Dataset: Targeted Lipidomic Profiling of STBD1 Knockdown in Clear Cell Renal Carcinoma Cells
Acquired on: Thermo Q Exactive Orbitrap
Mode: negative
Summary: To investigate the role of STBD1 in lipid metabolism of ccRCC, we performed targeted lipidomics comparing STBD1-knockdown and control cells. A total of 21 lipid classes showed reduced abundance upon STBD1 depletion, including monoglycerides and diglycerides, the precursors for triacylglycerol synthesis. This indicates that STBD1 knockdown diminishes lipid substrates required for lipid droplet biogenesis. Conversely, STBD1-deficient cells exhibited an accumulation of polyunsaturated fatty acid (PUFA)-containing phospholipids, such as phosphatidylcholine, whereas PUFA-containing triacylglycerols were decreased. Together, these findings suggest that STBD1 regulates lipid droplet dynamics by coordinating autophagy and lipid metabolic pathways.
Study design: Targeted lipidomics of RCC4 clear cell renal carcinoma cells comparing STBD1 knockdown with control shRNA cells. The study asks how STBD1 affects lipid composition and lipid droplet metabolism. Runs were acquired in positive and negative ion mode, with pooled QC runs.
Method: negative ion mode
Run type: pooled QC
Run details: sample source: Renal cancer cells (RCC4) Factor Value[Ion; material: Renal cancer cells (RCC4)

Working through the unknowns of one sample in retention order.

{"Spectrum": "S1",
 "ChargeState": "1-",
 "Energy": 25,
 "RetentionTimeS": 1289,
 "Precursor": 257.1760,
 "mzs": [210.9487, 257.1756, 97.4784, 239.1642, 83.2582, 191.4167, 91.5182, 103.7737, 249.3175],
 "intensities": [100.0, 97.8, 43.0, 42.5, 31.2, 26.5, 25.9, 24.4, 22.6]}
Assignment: Tentative composition C14H25O4-. Much of the strong signal is not assigned to this ion. The spectrum may be mixed.

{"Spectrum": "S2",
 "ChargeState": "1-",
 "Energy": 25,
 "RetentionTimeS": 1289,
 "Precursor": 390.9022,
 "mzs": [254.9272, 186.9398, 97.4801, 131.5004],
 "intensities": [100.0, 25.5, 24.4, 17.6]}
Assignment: Reads as salt cluster ion (C2H7N2O13Na2K2-).

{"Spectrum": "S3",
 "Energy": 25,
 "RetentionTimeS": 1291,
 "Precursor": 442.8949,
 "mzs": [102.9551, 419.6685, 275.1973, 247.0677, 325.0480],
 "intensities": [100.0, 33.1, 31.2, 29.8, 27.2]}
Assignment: Tentative composition C13H6Cl2N2NaO6S2-. Another ion of the same compound would help confirm this. Much of the strong signal is not assigned to this ion.

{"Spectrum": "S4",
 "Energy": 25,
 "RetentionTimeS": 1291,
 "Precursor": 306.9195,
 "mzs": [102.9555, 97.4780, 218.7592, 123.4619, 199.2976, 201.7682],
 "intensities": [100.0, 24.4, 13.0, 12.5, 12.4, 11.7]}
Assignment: Likely inorganic or metal-containing ion. A better scan would help confirm this.

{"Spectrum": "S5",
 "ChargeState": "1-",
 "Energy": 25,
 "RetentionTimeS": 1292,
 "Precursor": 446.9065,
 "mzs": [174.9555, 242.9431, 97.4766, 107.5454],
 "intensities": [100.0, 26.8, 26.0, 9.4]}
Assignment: Likely inorganic or metal-containing ion. A better scan would help confirm this.

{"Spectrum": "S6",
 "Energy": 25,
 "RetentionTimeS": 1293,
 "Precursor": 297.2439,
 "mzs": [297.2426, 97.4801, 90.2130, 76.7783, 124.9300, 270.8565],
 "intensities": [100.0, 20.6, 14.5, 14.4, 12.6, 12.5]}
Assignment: Tentative composition C18H33O3-. A better scan would help confirm this.

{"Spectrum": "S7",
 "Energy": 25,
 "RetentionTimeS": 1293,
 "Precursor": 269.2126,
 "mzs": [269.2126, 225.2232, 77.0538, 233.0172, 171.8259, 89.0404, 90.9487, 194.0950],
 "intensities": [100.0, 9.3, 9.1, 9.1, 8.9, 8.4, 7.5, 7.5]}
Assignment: The ion is C16H29O3-. A better scan would help confirm this.

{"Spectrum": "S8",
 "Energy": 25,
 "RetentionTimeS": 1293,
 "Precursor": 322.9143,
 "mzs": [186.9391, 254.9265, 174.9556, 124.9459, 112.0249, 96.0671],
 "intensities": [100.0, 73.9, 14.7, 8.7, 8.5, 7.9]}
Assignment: Reads as salt cluster ion (C2H6O7F3Na2K2-).
